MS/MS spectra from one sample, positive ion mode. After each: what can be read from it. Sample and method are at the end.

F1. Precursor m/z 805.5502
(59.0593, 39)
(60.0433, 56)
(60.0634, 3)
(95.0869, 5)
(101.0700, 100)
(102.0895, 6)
Low-mass fragments fit 101.0700 C4H9N2O+, 60.0433 C2H6NO+, 59.0593 C2H7N2+. No formula scored well. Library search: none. It comes off at 690 s.

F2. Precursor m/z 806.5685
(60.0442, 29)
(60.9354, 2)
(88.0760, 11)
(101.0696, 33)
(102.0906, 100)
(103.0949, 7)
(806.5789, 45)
Low-mass fragments fit 88.0760 C4H10NO+, 60.0442 C2H6NO+. No formula scored well. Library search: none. It comes off at 691 s.

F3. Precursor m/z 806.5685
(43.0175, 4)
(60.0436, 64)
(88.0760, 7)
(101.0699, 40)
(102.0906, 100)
Low-mass fragments fit 101.0699 C4H9N2O+, 88.0760 C4H10NO+, 60.0436 C2H6NO+. No formula scored well. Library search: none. It comes off at 691 s.

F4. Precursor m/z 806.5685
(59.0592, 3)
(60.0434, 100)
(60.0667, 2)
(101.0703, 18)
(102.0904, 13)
Low-mass fragments fit 101.0703 C4H9N2O+, 60.0434 C2H6NO+. No formula scored well. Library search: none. It comes off at 691 s.

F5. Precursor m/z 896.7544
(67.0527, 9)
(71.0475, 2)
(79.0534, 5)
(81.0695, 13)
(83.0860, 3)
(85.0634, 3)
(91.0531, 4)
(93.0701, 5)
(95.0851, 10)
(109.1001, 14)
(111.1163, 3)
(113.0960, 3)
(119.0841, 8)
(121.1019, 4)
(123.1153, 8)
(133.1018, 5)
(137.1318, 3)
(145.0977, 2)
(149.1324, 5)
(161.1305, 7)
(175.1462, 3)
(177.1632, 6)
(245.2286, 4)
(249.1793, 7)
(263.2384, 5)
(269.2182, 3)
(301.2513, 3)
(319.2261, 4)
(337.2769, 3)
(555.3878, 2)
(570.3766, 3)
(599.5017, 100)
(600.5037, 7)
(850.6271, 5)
Low-mass fragments fit 149.1324 C11H17+, 133.1018 C10H13+, 95.0851 C7H11+, 81.0695 C6H9+, 79.0534 C6H7+. No formula scored well. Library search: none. It comes off at 724 s.

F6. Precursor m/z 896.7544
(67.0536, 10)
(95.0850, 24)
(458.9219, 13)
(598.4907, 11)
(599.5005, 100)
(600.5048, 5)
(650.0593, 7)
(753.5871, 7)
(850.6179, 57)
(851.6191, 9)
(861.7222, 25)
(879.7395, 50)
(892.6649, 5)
Mass differences fit H2O + NH3 to 861.7222. Low-mass fragments fit 95.0850 C7H11+, 67.0536 C5H7+. No formula scored well. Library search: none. It comes off at 725 s.

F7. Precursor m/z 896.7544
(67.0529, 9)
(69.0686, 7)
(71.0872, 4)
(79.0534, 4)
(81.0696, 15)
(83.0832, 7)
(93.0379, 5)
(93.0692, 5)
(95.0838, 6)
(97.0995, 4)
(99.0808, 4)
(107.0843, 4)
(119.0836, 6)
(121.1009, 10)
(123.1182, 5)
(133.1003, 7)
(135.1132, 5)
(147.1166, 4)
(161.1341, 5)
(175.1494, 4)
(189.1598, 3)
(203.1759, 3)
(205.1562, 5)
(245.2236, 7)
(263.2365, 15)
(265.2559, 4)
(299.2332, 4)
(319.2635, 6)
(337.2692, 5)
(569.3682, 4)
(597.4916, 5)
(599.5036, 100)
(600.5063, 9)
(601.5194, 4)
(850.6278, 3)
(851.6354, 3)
Low-mass fragments fit 133.1003 C10H13+, 121.1009 C9H13+, 93.0692 C7H9+, 81.0696 C6H9+. No formula scored well. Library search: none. It comes off at 725 s.

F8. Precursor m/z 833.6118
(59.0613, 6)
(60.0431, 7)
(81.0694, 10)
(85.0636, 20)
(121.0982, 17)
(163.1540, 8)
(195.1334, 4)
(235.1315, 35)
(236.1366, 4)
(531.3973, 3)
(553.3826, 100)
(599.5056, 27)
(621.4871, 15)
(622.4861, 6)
Low-mass fragments fit 163.1540 C6H19N4O+, 81.0694 C6H9+, 59.0613 C2H7N2+. No formula scored well. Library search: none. It comes off at 726 s.

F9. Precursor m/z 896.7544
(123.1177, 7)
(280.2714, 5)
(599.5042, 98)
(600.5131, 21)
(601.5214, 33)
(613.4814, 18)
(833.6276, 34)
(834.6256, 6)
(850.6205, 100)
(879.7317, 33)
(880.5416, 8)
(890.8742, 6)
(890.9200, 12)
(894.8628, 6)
Mass differences fit NH3 to 879.7317. Low-mass fragments fit 123.1177 C9H15+. No formula scored well. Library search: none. It comes off at 727 s.

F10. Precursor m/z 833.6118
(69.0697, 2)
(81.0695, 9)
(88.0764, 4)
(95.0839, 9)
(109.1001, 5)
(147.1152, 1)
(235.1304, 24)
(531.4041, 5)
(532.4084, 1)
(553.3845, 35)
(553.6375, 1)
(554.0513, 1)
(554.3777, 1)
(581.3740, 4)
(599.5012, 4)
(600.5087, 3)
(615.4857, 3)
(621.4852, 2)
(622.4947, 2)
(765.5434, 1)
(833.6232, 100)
Low-mass fragments fit 88.0764 C4H10NO+, 81.0695 C6H9+, 69.0697 C5H9+. No formula scored well. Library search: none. It comes off at 730 s.

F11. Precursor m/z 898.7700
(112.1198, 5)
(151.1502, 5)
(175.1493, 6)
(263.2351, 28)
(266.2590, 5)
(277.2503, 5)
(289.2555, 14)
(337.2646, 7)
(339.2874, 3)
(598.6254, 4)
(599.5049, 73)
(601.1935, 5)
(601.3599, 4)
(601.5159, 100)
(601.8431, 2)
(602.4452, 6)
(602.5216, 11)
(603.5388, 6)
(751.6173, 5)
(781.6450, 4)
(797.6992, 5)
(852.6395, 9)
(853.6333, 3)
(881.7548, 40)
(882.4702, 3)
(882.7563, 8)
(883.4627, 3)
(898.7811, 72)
Best ion formula, uncertain: C57H102NO6+. It comes off at 736 s.

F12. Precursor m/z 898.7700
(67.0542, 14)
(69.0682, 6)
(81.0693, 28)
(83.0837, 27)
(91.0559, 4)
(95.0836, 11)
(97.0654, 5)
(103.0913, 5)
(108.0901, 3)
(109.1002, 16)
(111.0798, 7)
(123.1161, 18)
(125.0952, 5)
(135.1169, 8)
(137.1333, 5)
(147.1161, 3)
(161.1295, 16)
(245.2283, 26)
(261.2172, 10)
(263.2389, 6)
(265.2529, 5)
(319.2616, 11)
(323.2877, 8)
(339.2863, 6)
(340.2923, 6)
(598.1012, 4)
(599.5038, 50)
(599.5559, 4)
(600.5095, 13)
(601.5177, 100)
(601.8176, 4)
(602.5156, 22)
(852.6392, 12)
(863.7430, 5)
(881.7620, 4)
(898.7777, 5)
Best ion formula, uncertain: C57H102NO6+. What was isolated is the M+2 isotope of that ion. It comes off at 736 s.

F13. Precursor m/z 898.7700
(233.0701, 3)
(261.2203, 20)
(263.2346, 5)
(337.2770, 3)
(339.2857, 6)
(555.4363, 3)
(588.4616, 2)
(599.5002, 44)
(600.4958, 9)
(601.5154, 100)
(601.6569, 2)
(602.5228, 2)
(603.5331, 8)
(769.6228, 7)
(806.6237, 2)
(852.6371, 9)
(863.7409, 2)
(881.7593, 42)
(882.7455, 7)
Best ion formula, uncertain: C53H104NO9+. The call may need more than this one scan. It comes off at 738 s.

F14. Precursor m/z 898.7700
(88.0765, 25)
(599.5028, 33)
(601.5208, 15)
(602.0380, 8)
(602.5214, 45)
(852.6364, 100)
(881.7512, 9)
Best ion formula, uncertain: C57H102NO6+. What was isolated is the M+2 isotope of that ion. It comes off at 740 s.

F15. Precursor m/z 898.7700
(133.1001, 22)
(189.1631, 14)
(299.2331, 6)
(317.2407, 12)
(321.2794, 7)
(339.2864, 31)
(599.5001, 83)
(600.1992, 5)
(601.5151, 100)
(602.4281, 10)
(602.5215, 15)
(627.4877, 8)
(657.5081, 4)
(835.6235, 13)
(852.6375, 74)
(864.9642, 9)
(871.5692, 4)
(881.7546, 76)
Best ion formula, uncertain: C57H102NO6+. What was isolated is the M+2 isotope of that ion. It comes off at 740 s.

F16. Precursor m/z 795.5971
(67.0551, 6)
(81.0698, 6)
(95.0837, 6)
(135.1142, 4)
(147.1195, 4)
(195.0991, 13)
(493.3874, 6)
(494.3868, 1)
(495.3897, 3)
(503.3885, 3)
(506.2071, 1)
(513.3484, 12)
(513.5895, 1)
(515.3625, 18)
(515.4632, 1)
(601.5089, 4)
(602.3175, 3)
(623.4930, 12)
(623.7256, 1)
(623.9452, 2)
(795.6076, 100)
Low-mass fragments fit 81.0698 C6H9+, 67.0551 C5H7+. No formula scored well. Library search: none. It comes off at 754 s.

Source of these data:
Sample origin: Penicillium atrosanguineum
Instrument: 6545 Q-TOF LC/MS
Preparation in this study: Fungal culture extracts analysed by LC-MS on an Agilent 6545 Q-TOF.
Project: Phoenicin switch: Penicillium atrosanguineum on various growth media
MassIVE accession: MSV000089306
